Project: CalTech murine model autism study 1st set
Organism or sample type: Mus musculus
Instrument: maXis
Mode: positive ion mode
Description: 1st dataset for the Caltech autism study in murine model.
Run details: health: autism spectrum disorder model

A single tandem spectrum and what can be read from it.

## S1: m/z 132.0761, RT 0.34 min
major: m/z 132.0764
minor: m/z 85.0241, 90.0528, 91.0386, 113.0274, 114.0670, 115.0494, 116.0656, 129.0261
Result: Ion formula C4H10N3O2+; adduct and structure open. A better scan would help confirm this.
